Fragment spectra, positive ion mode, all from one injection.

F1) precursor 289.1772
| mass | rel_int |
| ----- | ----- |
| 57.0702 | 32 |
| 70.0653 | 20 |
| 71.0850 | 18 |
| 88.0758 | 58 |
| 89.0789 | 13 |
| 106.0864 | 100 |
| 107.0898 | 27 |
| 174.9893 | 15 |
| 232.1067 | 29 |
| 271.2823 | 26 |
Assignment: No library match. Formula: undetermined. Small ions: 106.0864 C4H12NO2+, 88.0758 C4H10NO+, 71.0850 C5H11+, 70.0653 C4H8N+, 57.0702 C4H9+. Commonly read as 70.0653 (proline immonium), though other structures fit. The spectrum may be mixed. Retention time: 15.2 min. Energy setting: 32.

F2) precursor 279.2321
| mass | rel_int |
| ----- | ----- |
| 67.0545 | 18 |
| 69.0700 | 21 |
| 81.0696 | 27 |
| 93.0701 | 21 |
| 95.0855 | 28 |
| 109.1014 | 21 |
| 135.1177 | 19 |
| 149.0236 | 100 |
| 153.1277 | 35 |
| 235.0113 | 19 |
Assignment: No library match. Formula: undetermined. Small ions: 153.1277 C10H17O+, 109.1014 C8H13+, 95.0855 C7H11+, 93.0701 C7H9+, 81.0696 C6H9+, 69.0700 C5H9+, 67.0545 C5H7+. The spectrum may be mixed. Retention time: 15.1 min. Energy setting: 32.

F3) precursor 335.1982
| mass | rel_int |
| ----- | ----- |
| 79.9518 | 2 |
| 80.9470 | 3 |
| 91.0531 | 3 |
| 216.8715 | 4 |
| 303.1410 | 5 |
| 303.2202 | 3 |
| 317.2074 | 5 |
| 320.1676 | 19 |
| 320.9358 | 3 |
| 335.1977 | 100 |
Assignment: Composition C21H28NaO2+; not identified further. This scan alone may not settle the call. The spectrum may be mixed. Retention time: 15.1 min. Energy setting: 32.

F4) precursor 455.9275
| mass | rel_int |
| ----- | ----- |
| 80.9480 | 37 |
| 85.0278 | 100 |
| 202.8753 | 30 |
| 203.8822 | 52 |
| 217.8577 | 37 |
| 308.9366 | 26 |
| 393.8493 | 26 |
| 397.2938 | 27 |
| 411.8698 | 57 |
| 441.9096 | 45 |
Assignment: Likely inorganic or metal-containing ion. Confidence 0.65. Retention time: 15.0 min. Energy setting: 32.

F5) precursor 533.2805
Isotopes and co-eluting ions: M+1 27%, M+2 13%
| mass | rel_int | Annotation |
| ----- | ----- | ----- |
| 80.9478 | 1 |  |
| 419.1522 | 1 | C28H21NO3+• |
| 433.1544 | 11 | C28H21N2O3+ (C7H16 lost) |
| 434.1642 | 1 |  |
| 437.1303 | 1 |  |
| 447.1690 | 2 | C29H23N2O3+ (C6H14 lost) |
| 477.2178 | 2 | C31H29N2O3+ (C4H8 lost) |
| 533.2797 | 100 | C35H37N2O3+ precursor |
Assignment: Likely formula C35H36N2O3 ([M+H]+, ion C35H37N2O3+). Likely class: Benzopyrans. Confidence 0.94. Retention time: 15.1 min. Energy setting: 32.
Chance of each structure for C35H36N2O3 [M+H]+: 2-Anilino-3-methyl-6-(dibutylamino)fluoran, CCCCN(CCCC)c1ccc2c(c1)Oc1cc(C)c(Nc3ccccc3)cc1C21OC(=O)c2ccccc21: 30%; CCCCN(CCCC)c1ccc2c(c1)Oc1cc(Nc3ccccc3)c(C)cc1C21OC(=O)c2ccccc21: 5%; CCCCN(CCCC)c1ccc2c(c1)C1(OC(=O)c3ccccc31)c1cc(Nc3ccccc3)c(C)cc1O2: 3%; something else: 62%

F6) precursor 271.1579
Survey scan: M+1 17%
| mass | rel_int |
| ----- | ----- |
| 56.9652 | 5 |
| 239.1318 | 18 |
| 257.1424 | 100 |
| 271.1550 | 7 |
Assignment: Likely calcium adduct ion: CaC13H27O3+. Confidence 0.82. Retention time: 15.1 min. Energy setting: 32.

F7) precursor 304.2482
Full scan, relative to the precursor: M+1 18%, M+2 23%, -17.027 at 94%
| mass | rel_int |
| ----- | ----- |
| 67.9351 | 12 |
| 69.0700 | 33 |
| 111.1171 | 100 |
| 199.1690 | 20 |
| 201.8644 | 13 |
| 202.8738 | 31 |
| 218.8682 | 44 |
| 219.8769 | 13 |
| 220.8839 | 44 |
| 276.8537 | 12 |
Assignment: Likely 2,2,4-Trimethyl-1,3-pentadienol diisobutyrate, CC(C)C(=O)OCC(C)(C)C(OC(=O)C(C)C)C(C)C (C16H30O4, [M+NH4]+). Retention time: 15.0 min. Energy setting: 32.

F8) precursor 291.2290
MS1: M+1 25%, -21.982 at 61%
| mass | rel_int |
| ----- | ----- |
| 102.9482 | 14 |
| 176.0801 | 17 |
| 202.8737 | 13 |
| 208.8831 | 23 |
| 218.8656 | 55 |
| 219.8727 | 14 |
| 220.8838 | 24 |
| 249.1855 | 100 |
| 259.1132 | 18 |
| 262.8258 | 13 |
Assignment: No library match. Formula: undetermined. Retention time: 15.0 min. Energy setting: 32.

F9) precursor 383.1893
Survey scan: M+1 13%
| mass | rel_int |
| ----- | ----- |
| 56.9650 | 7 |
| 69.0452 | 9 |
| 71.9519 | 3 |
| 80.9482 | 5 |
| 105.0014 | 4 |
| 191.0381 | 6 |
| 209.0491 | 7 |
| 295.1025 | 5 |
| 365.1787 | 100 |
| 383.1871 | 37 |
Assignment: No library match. Formula: undetermined. Precursor loses H2O to 365.1787. Small ions: 69.0452 C3H5N2+. Retention time: 15.0 min. Energy setting: 32.

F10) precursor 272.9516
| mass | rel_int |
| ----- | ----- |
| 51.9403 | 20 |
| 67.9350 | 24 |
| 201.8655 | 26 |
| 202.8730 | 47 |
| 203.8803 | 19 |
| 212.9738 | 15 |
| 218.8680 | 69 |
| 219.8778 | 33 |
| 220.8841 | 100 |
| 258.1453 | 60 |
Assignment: Likely inorganic or metal-containing ion. Confidence 0.80. The spectrum may be mixed. Retention time: 15.1 min. Energy setting: 32.

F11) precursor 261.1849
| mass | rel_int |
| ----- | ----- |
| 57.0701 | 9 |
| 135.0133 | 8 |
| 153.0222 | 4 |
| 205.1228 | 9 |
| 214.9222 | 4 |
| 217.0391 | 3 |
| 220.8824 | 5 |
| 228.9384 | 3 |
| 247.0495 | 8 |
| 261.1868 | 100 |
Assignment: Composition C17H25O2+; not identified further. This scan alone may not settle the call. The spectrum may be mixed. Retention time: 15.1 min. Energy setting: 32.

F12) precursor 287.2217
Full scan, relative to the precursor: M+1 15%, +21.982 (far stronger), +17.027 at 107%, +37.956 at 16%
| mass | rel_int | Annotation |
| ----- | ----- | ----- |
| 69.0702 | 43 | C5H9+ |
| 84.9596 | 18 |  |
| 111.1169 | 100 | C8H15+ (C8H16O4 lost) |
| 196.9553 | 11 |  |
| 202.8741 | 11 |  |
| 218.8688 | 18 |  |
| 219.8732 | 9 |  |
| 220.8839 | 29 |  |
| 241.9944 | 10 |  |
| 258.8840 | 10 |  |
Assignment: Likely 2,2,4-Trimethyl-1,3-pentadienol diisobutyrate, CC(C)C(=O)OCC(C)(C)C(OC(=O)C(C)C)C(C)C (C16H30O4, [M+H]+). Likely class: Carboxylic acids and derivatives. Confidence 0.80. Retention time: 15.0 min. Energy setting: 32.
Chance of each structure for C16H30O4 [M+H]+: 2,2,4-Trimethyl-1,3-pentadienol diisobutyrate, CC(C)C(=O)OCC(C)(C)C(OC(=O)C(C)C)C(C)C: 80%; 2,4,4-trimethylpentane-1,3-diyl bis(2-methylpropanoate), CC(C)C(=O)OCC(C)C(OC(=O)C(C)C)C(C)(C)C: 4%; something else: 16%

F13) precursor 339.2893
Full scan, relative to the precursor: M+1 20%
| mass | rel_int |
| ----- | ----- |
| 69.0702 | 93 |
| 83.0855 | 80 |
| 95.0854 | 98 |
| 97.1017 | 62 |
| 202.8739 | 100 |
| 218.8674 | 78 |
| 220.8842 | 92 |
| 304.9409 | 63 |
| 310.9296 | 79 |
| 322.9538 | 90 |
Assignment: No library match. Formula: undetermined. Small ions: 97.1017 C7H13+, 95.0854 C7H11+, 83.0855 C6H11+, 69.0702 C5H9+. Retention time: 15.1 min. Energy setting: 32.

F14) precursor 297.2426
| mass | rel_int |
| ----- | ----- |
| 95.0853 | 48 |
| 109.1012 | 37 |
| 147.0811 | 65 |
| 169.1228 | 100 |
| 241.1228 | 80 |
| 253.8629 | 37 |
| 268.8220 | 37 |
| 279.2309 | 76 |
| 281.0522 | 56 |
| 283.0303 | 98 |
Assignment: Likely formula C18H32O3 ([M+H]+, ion C18H33O3+). The spectrum may be mixed. Retention time: 15.1 min. Energy setting: 32.

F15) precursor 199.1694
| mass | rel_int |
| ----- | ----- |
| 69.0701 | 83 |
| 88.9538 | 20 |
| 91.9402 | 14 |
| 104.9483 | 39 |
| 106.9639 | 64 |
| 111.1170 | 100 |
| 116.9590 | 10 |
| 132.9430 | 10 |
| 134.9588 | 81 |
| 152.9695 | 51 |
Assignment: Ion formula probably C12H23O2+. Some main peaks are unassigned, so the spectrum may be mixed. The spectrum may be mixed. Retention time: 15.0 min. Energy setting: 32.

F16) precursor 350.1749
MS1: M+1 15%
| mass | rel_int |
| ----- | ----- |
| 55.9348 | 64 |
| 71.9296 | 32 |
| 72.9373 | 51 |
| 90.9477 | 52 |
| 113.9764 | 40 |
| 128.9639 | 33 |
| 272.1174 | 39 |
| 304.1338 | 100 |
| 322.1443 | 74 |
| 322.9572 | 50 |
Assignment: Likely iron adduct ion: FeC15H34O5+. Confidence 0.83. Retention time: 15.1 min. Energy setting: 32.

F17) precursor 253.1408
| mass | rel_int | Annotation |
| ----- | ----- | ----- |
| 57.0703 | 25 | C4H9+ (C8H13NaO4 lost) |
| 81.0701 | 16 | C6H9+ (C6H13NaO4 lost) |
| 84.9601 | 23 |  |
| 98.9845 | 39 |  |
| 109.1017 | 18 | C8H13+ (C4H9NaO4 lost) |
| 141.0553 | 35 | C7H9O3+ (C5H13NaO lost) |
| 163.0060 | 28 |  |
| 175.0060 | 31 |  |
| 197.1178 | 100 | C11H17O3+ (CH5NaO lost) |
| 253.1421 | 54 | C12H22NaO4+ precursor |
Assignment: Ion formula probably C12H22NaO4+. This spectrum alone may not be enough to confirm it. Confidence 0.70. The spectrum may be mixed. Retention time: 15.0 min. Energy setting: 32.

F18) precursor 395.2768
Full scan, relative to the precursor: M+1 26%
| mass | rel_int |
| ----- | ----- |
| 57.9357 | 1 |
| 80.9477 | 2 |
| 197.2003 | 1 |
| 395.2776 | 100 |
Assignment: Ion formula probably C21H40NaO5+. This ion alone may not settle the call. Retention time: 15.1 min. Energy setting: 32.

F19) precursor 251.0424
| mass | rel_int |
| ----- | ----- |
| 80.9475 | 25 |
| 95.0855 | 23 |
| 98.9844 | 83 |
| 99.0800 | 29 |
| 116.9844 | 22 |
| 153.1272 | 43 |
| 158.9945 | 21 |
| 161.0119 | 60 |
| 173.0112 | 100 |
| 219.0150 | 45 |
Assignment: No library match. Formula: undetermined. The spectrum may be mixed. Retention time: 15.1 min. Energy setting: 32.

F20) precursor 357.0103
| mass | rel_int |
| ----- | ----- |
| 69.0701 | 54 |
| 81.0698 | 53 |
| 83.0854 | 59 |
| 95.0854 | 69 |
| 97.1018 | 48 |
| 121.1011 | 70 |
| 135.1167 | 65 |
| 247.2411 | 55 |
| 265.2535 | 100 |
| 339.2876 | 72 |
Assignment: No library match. Formula: undetermined. Small ions: 135.1167 C10H15+, 121.1011 C9H13+, 97.1018 C7H13+, 95.0854 C7H11+, 83.0854 C6H11+, 81.0698 C6H9+, 69.0701 C5H9+. The spectrum may be mixed. Retention time: 15.1 min. Energy setting: 32.

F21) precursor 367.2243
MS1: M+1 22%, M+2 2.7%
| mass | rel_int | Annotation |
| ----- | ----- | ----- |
| 63.0525 | 1 |  |
| 80.9481 | 2 |  |
| 86.0729 | 1 |  |
| 153.9038 | 1 |  |
| 335.1857 | 2 |  |
| 349.2134 | 27 | C22H30NaO2+ (H2O lost) |
| 367.2254 | 100 | C22H32NaO3+ precursor |
Assignment: Ion formula probably C22H32NaO3+. Confidence 0.65. Retention time: 15.0 min. Energy setting: 32.
Chance of each structure for C22H32O3 [M+Na]+: anacardic acid diene, CCCC=CCC=CCCCCCCCc1cccc(O)c1C(=O)O: 18%; C=C(C)C1CCC(C)=CC1c1c(O)cc(CCCCC)c(CO)c1O: 3%; something else: 79%

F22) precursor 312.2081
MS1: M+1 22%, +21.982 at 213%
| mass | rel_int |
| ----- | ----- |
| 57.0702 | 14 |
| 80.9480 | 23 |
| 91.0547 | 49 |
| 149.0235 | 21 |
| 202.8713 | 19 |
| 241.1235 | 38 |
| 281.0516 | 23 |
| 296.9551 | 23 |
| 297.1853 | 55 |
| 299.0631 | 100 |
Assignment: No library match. Formula: undetermined. Small ions: 91.0547 C7H7+, 57.0702 C4H9+. Commonly read as 91.0547 (benzyl or tropylium), though other structures fit. Retention time: 15.1 min. Energy setting: 32.

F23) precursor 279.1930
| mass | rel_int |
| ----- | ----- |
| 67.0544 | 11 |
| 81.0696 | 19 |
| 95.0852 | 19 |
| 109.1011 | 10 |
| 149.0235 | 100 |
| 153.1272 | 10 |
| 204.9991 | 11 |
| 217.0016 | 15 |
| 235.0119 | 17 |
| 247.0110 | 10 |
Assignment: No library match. Formula: undetermined. Small ions: 153.1272 C10H17O+, 109.1011 C8H13+, 95.0852 C7H11+, 81.0696 C6H9+, 67.0544 C5H7+. The spectrum may be mixed. Retention time: 15.1 min. Energy setting: 32.

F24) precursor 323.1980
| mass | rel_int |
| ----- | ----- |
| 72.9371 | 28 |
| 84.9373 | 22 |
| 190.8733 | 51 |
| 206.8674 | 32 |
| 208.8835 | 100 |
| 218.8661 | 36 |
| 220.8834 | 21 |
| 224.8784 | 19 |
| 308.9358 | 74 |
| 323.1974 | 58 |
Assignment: Ion formula probably C17H32KO3+. This ion alone may not settle the call. Some main peaks are unassigned, so the spectrum may be mixed. The spectrum may be mixed. Retention time: 15.0 min. Energy setting: 32.

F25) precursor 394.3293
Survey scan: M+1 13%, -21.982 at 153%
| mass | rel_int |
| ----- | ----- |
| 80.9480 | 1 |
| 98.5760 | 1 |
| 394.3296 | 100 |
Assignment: Composition C22H45NNaO3+; not identified further. This ion alone may not settle the call. Retention time: 15.0 min. Energy setting: 32.

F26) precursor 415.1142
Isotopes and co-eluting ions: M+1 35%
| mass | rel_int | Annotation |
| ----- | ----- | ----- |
| 123.0242 | 100 | C7H4FO+ |
| 319.0761 | 18 |  |
| 415.1134 | 61 | C26H17F2O3+ precursor |
Assignment: Likely formula C26H16F2O3 ([M+H]+, ion C26H17F2O3+). Confidence 0.84. Retention time: 15.0 min. Energy setting: 32.
Chance of each structure for C26H16F2O3 [M+H]+: O=C(c1ccc(F)cc1)c1ccc(Oc2ccc(C(=O)c3ccc(F)cc3)cc2)cc1: 46%; O=C(c1ccc(Oc2ccc(C(=O)c3ccccc3F)cc2)cc1)c1ccccc1F: 7%; O=C(c1ccc(Oc2ccc(C(=O)c3cccc(F)c3)cc2)cc1)c1cccc(F)c1: 6%; something else: 41%

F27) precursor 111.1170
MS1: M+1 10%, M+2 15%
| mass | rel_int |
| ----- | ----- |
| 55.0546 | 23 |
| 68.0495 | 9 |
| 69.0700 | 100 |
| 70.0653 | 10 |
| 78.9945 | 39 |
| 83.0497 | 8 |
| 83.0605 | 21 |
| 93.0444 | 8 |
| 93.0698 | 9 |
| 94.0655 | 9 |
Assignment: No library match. Formula: undetermined. Precursor loses C3H6 to 69.0700, C4H8 to 55.0546. Small ions: 69.0700 C5H9+, 55.0546 C4H7+. Retention time: 15.1 min. Energy setting: 32.

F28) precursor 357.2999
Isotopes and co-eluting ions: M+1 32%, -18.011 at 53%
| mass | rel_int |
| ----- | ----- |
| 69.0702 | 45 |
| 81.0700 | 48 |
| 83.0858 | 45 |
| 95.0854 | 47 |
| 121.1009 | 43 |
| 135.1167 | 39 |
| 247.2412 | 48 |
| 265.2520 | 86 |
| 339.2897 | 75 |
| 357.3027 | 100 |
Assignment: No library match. Formula: undetermined. Precursor loses H2O to 339.2897. Small ions: 135.1167 C10H15+, 121.1009 C9H13+, 95.0854 C7H11+, 83.0858 C6H11+, 81.0700 C6H9+, 69.0702 C5H9+. Retention time: 15.1 min. Energy setting: 32.

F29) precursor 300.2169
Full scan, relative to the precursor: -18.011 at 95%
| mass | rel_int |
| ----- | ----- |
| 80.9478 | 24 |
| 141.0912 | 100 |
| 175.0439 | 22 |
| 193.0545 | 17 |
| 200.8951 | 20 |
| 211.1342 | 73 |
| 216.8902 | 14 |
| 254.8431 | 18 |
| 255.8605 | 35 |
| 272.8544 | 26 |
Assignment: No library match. Formula: undetermined. Small ions: 141.0912 C8H13O2+. Retention time: 15.1 min. Energy setting: 32.

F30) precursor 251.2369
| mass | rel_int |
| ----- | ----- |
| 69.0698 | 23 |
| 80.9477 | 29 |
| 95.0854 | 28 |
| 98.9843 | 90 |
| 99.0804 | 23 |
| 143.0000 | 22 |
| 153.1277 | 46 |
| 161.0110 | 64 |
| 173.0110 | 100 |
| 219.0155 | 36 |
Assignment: Composition C17H31O+; not identified further. Some main peaks are unassigned, so the spectrum may be mixed. The spectrum may be mixed. Retention time: 15.1 min. Energy setting: 32.

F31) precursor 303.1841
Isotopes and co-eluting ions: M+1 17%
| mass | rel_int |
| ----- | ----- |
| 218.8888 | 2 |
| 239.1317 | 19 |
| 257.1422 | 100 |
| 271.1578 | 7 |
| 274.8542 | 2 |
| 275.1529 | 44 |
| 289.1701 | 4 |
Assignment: Likely metal adduct ion. Confidence 0.65. Retention time: 15.1 min. Energy setting: 32.

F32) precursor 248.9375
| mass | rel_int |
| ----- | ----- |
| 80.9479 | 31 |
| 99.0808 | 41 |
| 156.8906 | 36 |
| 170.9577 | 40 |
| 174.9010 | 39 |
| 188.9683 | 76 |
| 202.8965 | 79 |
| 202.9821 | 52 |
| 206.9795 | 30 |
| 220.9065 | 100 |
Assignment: Likely inorganic or metal-containing ion. Confidence 0.80. The spectrum may be mixed. Retention time: 15.1 min. Energy setting: 32.

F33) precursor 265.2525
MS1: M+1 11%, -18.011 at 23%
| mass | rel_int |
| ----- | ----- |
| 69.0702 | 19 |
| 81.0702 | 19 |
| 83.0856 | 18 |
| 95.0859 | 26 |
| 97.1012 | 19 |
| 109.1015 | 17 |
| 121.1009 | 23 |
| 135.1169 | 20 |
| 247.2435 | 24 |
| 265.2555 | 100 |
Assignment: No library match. Formula: undetermined. Small ions: 135.1169 C10H15+, 121.1009 C9H13+, 109.1015 C8H13+, 97.1012 C7H13+, 95.0859 C7H11+, 83.0856 C6H11+, 81.0702 C6H9+, 69.0702 C5H9+. Retention time: 15.1 min. Energy setting: 32.

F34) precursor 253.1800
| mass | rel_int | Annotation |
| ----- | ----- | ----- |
| 57.0701 | 18 | C4H9+ (C11H16O3 lost) |
| 84.9596 | 26 |  |
| 95.0857 | 14 | C7H11+ (C8H14O3 lost) |
| 98.9844 | 45 |  |
| 109.1016 | 12 | C8H13+ (C7H12O3 lost) |
| 141.0550 | 42 | C7H9O3+ (C8H16 lost) |
| 163.0071 | 24 |  |
| 175.0072 | 35 |  |
| 179.1062 | 16 | C11H15O2+ (C4H10O lost) |
| 197.1170 | 100 | C11H17O3+ (C4H8 lost) |
Assignment: Ion formula probably C15H25O3+. Confidence 0.61. The spectrum may be mixed. Retention time: 15.0 min. Energy setting: 32.

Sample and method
Species: Homo sapiens
Mass spectrometer: Thermo Q Exactive HF-X Orbitrap
Birth outcome: Live birth
Clinical group: normal semen quality
Material: seminal plasma
Sample: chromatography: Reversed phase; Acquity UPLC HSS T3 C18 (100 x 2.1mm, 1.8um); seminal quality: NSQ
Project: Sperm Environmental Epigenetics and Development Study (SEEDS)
